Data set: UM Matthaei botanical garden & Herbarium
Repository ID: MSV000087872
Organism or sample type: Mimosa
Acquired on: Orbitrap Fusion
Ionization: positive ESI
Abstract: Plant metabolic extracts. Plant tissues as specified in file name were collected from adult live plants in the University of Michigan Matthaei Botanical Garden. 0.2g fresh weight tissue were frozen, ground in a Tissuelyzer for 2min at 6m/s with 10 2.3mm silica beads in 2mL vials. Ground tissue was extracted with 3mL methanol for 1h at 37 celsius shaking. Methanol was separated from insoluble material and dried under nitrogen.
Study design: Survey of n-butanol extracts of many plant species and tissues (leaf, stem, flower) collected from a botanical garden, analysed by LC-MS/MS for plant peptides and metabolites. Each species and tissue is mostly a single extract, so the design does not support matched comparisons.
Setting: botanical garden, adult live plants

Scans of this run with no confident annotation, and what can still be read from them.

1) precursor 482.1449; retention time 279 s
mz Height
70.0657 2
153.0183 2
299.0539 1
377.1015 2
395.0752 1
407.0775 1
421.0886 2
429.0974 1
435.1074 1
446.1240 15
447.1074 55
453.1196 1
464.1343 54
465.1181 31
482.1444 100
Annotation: Likely iron adduct ion: FeC18H34O11+.

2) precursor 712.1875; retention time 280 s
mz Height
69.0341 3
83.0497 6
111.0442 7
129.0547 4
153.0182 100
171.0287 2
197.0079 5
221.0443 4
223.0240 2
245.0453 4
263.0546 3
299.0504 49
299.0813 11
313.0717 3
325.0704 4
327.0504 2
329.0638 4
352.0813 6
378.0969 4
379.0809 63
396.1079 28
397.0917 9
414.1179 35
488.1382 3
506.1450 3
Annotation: Small ions: 111.0442 C6H7O2+, 83.0497 C5H7O+.

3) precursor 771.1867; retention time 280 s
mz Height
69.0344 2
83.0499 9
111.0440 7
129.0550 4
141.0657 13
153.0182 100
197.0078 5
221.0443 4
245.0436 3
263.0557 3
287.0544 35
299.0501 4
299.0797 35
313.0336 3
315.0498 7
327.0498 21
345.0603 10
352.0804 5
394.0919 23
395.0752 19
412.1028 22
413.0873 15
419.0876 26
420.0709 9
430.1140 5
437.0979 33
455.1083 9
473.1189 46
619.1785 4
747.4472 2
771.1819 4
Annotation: Small ions: 141.0657 C6H9N2O2+, 83.0499 C5H7O+.

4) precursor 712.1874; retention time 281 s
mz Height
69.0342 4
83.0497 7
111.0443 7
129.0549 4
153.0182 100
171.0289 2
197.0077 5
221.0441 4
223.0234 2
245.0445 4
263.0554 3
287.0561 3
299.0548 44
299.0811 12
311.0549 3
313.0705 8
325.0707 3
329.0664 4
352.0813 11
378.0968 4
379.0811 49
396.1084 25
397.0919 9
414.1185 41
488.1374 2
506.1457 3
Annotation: Candidate ion formulas, none certain: C34H34NO16+, score 0.59. Under C34H34NO16+: main product ions: 414.1185 C21H20NO8+, 397.0919 C21H17O8+, 396.1084 C21H18NO7+, 379.0811 C21H15O7+, 352.0813 C19H14NO6+, 329.0664 C17H13O7+, 313.0705 C17H13O6+, 299.0548 C16H11O6+, 111.0443 C6H7O2+, 83.0497 C5H7O+, 69.0342 C4H5O+.

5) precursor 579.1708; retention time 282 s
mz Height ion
71.0499 2
85.0289 6 C4H5O2+
271.0600 85 C15H11O5+
283.0600 5 C16H11O5+
287.0547 3
299.0552 2
313.0703 11
329.0657 18 C17H13O7+
337.0713 3
353.0652 4
367.0823 3
379.0811 9
397.0917 45 C21H17O8+
415.1019 39
433.1129 100 C21H21O10+
579.1696 15 C27H31O14+ precursor
Annotation: Likely formula C27H30O14 ([M+H]+, ion C27H31O14+).
Ranked candidates for C27H30O14 [M+H]+: Vitexin-2''-O-rhamnoside, CC1OC(OC2C(c3c(O)cc(O)c4c(=O)cc(-c5ccc(O)cc5)oc34)OC(CO)C(O)C2O)C(O)C(O)C1O, p=0.15; not listed, p=0.85

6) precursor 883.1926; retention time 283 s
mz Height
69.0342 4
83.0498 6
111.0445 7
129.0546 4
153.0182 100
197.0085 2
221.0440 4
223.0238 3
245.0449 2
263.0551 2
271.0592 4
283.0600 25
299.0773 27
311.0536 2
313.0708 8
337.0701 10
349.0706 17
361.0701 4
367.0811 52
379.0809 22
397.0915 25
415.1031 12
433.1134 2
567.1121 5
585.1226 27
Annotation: Small ions: 111.0445 C6H7O2+, 83.0498 C5H7O+.

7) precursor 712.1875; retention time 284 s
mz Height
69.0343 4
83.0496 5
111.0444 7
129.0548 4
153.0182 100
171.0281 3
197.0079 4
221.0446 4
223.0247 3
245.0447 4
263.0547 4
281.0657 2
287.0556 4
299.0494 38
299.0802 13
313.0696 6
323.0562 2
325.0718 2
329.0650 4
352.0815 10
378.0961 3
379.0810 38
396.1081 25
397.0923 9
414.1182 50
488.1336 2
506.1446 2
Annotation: Small ions: 111.0444 C6H7O2+, 83.0496 C5H7O+.

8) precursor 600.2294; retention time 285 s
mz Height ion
83.0498 2
111.0445 2
129.0549 2
153.0182 100
207.0287 3
219.0647 2
221.0445 2
263.0551 4
281.0655 10 C13H13O7+
299.0761 39 C13H15O8+
315.0718 4 C13H15O9+
Annotation: Likely formula C27H34O14 ([M+NH4]+, ion C27H38NO14+).

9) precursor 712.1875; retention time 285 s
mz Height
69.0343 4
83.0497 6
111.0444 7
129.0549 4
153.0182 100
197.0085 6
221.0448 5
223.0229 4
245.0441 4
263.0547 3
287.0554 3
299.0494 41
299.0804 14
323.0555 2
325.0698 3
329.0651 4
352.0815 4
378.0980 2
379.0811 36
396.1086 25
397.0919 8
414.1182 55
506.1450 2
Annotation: Small ions: 111.0444 C6H7O2+, 83.0497 C5H7O+.

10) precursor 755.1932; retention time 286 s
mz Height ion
74.8828 3
83.0497 8 C5H7O+
99.0101 3
111.0445 7 C6H7O2+
129.0550 5 C6H9O3+
141.0659 11 C6H9N2O2+
153.0182 100
221.0454 4 C11H9O5+
263.0557 4 C13H11O6+
271.0594 34
283.0612 14 C16H11O5+
299.0787 28 C16H13NO5+•
311.0547 12
329.0656 8 C17H13O7+
336.0885 5 C19H14NO5+
341.8074 3
378.0959 28 C18H18O9+•
379.0818 18 C21H15O7+
396.1079 13 C21H18NO7+
397.0923 13 C21H17O8+
403.0938 20 C22H15N2O6+
404.0788 6 C22H14NO7+
421.1026 34 C19H19NO10+•
439.1139 9 C22H19N2O8+
457.1249 35 C22H21N2O9+
670.5583 4
746.2642 4
Annotation: Tentative composition C35H35N2O17+.

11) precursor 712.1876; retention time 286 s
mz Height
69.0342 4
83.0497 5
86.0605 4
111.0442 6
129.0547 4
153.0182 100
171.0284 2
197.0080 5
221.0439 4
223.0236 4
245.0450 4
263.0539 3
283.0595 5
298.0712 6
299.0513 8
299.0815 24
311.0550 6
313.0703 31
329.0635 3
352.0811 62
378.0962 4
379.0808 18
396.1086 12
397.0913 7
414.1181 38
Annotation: Small ions: 111.0442 C6H7O2+, 83.0497 C5H7O+.

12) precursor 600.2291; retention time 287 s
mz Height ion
57.0707 9 C4H9+
69.0342 4
83.0498 6 C5H7O+
85.0289 3
85.0653 37 C5H9O+
111.0444 7 C6H7O2+
127.0389 11 C6H7O3+
129.0548 7 C6H9O3+
145.0495 4
153.0182 100
171.0293 2
197.0084 4 C8H5O6+
211.0235 2
211.0965 3
219.0652 2
221.0441 7
223.0235 8
229.1074 6 C11H17O5+
245.0437 4
247.1176 28 C11H19O6+
263.0551 9 C13H11O6+
281.0653 9
299.0760 88 C13H15O8+
454.0844 2
Annotation: Likely formula C27H34O14 ([M+NH4]+, ion C27H38NO14+).

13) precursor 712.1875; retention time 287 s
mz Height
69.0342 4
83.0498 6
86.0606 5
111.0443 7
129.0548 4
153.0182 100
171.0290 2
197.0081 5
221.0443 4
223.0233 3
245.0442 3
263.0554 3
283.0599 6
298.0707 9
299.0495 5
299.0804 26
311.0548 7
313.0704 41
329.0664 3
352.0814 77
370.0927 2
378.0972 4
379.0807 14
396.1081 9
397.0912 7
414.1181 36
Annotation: Small ions: 111.0443 C6H7O2+, 83.0498 C5H7O+.

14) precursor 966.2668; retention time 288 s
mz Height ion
68.9736 2
70.9580 2
83.0501 3
111.0440 5 C6H7O2+
153.0182 73
197.0078 3
197.0446 11 C9H9O5+
249.0546 3
256.1179 8 C12H18NO5+
299.0764 12 C13H15O8+
352.1175 4
375.0845 3
380.1140 15 C21H18NO6+
394.1243 4
403.1172 5
420.1441 8 C24H22NO6+
430.1306 11 C25H20NO6+
431.1111 9
446.7563 3
448.1391 21 C25H22NO7+
449.1229 12 C25H21O8+
450.1489 3
462.1545 7
466.1502 79 C25H24NO8+
467.1300 4
480.1678 5 C26H26NO8+
484.1604 5 C25H26NO9+
618.1601 28
619.1466 4
636.1706 100 C29H32O16+•
746.3015 4
746.8022 4
764.2161 4
934.2377 12
966.2606 12 C46H48NO22+ precursor
Annotation: Tentative composition C46H48NO22+. Another ion of the same compound would help confirm this.

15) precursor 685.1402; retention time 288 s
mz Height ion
69.0342 4
83.0499 5 C5H7O+
111.0444 8 C6H7O2+
129.0547 4 C6H9O3+
153.0182 100
197.0084 3
221.0441 3
223.0235 3
245.0445 4
263.0549 3
299.0532 16
299.0771 20 C13H15O8+
325.0711 4
327.0496 28
343.0809 3
353.0658 3
369.0602 50 C19H13O8+
371.0772 8 C19H15O8+
387.0706 9
Annotation: Tentative composition C32H29O17+.

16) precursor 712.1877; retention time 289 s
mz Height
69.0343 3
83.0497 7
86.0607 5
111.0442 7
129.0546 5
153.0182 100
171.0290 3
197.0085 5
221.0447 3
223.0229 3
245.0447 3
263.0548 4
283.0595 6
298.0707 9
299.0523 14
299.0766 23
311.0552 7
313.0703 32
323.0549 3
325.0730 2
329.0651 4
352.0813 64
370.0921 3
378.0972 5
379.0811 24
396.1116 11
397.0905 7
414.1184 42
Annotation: Small ions: 111.0442 C6H7O2+, 86.0607 C4H8NO+, 83.0497 C5H7O+.
